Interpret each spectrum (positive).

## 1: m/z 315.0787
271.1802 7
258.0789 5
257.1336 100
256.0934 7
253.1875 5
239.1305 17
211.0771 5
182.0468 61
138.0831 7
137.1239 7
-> Best ion formula, uncertain: C10H16N2NaO8+. This scan alone may not settle the call. Some main peaks are unassigned, so the spectrum may be mixed. Retention 132 s.

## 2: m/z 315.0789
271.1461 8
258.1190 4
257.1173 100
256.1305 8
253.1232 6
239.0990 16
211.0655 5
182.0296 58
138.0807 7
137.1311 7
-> Best ion formula, uncertain: C10H16N2NaO8+. This scan alone may not settle the call. Some main peaks are unassigned, so the spectrum may be mixed. Retention 117 s.

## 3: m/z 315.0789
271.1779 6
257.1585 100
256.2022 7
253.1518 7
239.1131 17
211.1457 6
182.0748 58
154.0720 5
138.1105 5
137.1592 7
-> Best ion formula, uncertain: C10H16N2NaO8+. This scan alone may not settle the call. Some main peaks are unassigned, so the spectrum may be mixed. Retention 120 s.

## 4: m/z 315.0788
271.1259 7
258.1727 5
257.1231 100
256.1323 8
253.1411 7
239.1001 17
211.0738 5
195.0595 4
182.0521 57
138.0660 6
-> Best ion formula, uncertain: C10H16N2NaO8+. This scan alone may not settle the call. Some main peaks are unassigned, so the spectrum may be mixed. Retention 141 s.

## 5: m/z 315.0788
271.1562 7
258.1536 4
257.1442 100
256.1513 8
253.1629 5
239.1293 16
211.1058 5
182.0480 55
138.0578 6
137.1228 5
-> Best ion formula, uncertain: C10H16N2NaO8+. This scan alone may not settle the call. Some main peaks are unassigned, so the spectrum may be mixed. Retention 124 s.

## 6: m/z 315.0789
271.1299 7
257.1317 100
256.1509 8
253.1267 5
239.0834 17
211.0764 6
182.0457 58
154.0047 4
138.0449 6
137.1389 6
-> Best ion formula, uncertain: C10H16N2NaO8+. Some main peaks are unassigned, so the spectrum may be mixed. Retention 117 s.

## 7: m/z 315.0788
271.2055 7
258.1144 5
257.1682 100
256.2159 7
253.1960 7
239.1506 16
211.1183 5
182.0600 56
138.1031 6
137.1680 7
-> Best ion formula, uncertain: C10H16N2NaO8+. This scan alone may not settle the call. Some main peaks are unassigned, so the spectrum may be mixed. Retention 129 s.

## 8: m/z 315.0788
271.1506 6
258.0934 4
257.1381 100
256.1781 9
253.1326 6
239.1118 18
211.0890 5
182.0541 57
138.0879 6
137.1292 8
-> Best ion formula, uncertain: C10H16N2NaO8+. This scan alone may not settle the call. Some main peaks are unassigned, so the spectrum may be mixed. Retention 132 s.

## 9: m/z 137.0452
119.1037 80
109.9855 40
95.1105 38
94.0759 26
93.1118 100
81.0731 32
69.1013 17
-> Best ion formula, uncertain: C5H5N4O+. Some main peaks are unassigned, so the spectrum may be mixed. Retention 133 s.

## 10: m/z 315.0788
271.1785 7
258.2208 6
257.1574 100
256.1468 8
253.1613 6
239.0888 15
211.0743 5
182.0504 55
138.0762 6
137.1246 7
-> Best ion formula, uncertain: C10H16N2NaO8+. This scan alone may not settle the call. Some main peaks are unassigned, so the spectrum may be mixed. Retention 127 s.

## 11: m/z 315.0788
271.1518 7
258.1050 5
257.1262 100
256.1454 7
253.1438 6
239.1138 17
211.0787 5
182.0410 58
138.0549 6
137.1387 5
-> Best ion formula, uncertain: C10H16N2NaO8+. Some main peaks are unassigned, so the spectrum may be mixed. Retention 128 s.

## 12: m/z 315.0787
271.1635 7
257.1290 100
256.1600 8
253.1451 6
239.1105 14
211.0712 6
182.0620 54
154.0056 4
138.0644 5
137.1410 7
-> Best ion formula, uncertain: C10H16N2NaO8+. This scan alone may not settle the call. Some main peaks are unassigned, so the spectrum may be mixed. Retention 135 s.

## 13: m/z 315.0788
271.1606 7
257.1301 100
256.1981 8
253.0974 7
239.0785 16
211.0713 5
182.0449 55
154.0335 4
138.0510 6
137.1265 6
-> Best ion formula, uncertain: C10H16N2NaO8+. This scan alone may not settle the call. Some main peaks are unassigned, so the spectrum may be mixed. Retention 131 s.

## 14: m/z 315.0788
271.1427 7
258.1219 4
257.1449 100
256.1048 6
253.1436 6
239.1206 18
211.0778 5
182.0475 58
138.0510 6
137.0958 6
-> Best ion formula, uncertain: C10H16N2NaO8+. This scan alone may not settle the call. Some main peaks are unassigned, so the spectrum may be mixed. Retention 137 s.

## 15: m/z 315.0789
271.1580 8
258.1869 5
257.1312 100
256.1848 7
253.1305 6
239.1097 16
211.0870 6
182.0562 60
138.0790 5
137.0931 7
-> Composition C10H16N2NaO8+; not identified further. This scan alone may not settle the call. Some main peaks are unassigned, so the spectrum may be mixed. Retention 141 s.

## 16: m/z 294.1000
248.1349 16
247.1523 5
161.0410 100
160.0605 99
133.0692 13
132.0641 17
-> Best ion formula, uncertain: C10H17N2O8+. What was isolated is the M+1 isotope of that ion. Retention 120 s.

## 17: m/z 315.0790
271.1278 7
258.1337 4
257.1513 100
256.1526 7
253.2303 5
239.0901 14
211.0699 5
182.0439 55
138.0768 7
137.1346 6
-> Composition C10H16N2NaO8+; not identified further. This scan alone may not settle the call. Some main peaks are unassigned, so the spectrum may be mixed. Retention 121 s.

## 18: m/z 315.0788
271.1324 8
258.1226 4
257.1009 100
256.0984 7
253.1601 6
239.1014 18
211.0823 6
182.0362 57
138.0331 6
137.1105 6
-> Best ion formula, uncertain: C10H16N2NaO8+. This scan alone may not settle the call. Some main peaks are unassigned, so the spectrum may be mixed. Retention 136 s.

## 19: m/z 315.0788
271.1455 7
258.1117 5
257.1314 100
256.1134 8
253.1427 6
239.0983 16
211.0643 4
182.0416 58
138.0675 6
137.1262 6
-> Best ion formula, uncertain: C10H16N2NaO8+. This scan alone may not settle the call. Some main peaks are unassigned, so the spectrum may be mixed. Retention 122 s.

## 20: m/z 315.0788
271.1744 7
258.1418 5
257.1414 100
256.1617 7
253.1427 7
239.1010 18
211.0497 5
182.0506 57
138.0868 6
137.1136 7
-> Best ion formula, uncertain: C10H16N2NaO8+. This scan alone may not settle the call. Some main peaks are unassigned, so the spectrum may be mixed. Retention 123 s.

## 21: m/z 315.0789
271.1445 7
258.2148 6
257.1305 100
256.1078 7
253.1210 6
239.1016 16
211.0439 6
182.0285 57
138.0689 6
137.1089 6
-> Composition C10H16N2NaO8+; not identified further. This scan alone may not settle the call. Some main peaks are unassigned, so the spectrum may be mixed. Retention 138 s.

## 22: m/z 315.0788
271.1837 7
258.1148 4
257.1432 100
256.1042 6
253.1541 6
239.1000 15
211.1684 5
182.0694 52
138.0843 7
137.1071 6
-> Best ion formula, uncertain: C10H16N2NaO8+. This scan alone may not settle the call. Some main peaks are unassigned, so the spectrum may be mixed. Retention 139 s.

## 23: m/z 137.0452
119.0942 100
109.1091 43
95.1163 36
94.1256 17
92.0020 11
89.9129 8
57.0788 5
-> Best ion formula, uncertain: C5H5N4O+. Some main peaks are unassigned, so the spectrum may be mixed. Retention 136 s.

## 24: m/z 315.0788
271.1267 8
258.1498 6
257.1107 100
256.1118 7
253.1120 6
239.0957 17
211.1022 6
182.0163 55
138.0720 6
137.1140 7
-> Best ion formula, uncertain: C10H16N2NaO8+. This scan alone may not settle the call. Some main peaks are unassigned, so the spectrum may be mixed. Retention 125 s.

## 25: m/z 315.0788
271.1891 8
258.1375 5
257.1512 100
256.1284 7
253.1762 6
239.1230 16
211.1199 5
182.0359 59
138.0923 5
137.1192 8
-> Best ion formula, uncertain: C10H16N2NaO8+. This scan alone may not settle the call. Some main peaks are unassigned, so the spectrum may be mixed. Retention 127 s.

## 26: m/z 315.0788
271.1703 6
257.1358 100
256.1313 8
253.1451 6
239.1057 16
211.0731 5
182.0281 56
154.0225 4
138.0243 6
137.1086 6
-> Composition C10H16N2NaO8+; not identified further. This scan alone may not settle the call. Some main peaks are unassigned, so the spectrum may be mixed. Retention 136 s.

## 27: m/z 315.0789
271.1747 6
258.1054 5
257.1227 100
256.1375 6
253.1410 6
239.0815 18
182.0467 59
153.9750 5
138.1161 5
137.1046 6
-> Composition C10H16N2NaO8+; not identified further. This scan alone may not settle the call. Some main peaks are unassigned, so the spectrum may be mixed. Retention 119 s.

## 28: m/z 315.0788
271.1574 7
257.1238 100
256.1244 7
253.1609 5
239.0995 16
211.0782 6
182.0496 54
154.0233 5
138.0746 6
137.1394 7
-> Composition C10H16N2NaO8+; not identified further. This scan alone may not settle the call. Some main peaks are unassigned, so the spectrum may be mixed. Retention 122 s.

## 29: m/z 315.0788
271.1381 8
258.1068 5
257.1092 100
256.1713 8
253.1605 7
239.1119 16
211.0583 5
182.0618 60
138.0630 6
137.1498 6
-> Best ion formula, uncertain: C10H16N2NaO8+. This scan alone may not settle the call. Some main peaks are unassigned, so the spectrum may be mixed. Retention 130 s.

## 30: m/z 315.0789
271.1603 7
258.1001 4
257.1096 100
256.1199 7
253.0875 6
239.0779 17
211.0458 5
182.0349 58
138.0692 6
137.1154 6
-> Best ion formula, uncertain: C10H16N2NaO8+. This scan alone may not settle the call. Some main peaks are unassigned, so the spectrum may be mixed. Retention 140 s.

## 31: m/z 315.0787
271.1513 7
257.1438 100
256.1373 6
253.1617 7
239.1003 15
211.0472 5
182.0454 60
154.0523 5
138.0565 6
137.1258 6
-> Best ion formula, uncertain: C10H16N2NaO8+. This scan alone may not settle the call. Some main peaks are unassigned, so the spectrum may be mixed. Retention 134 s.

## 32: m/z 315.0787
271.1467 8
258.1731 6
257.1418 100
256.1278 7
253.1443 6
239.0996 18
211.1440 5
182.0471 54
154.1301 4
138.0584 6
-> Best ion formula, uncertain: C10H16N2NaO8+. This scan alone may not settle the call. Some main peaks are unassigned, so the spectrum may be mixed. Retention 133 s.

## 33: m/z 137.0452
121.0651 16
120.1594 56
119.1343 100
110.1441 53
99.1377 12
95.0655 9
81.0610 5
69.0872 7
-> Best ion formula, uncertain: C5H5N4O+. Some main peaks are unassigned, so the spectrum may be mixed. Retention 135 s.

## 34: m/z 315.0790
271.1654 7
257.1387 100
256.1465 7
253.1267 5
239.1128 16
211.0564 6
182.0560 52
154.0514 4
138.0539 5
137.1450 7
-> Best ion formula, uncertain: C10H16N2NaO8+. This scan alone may not settle the call. Some main peaks are unassigned, so the spectrum may be mixed. Retention 118 s.

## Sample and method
Organism: Homo sapiens
MS platform: LTQ Orbitrap Velos (Thermo Scientific)
Material: maternal plasma
Study: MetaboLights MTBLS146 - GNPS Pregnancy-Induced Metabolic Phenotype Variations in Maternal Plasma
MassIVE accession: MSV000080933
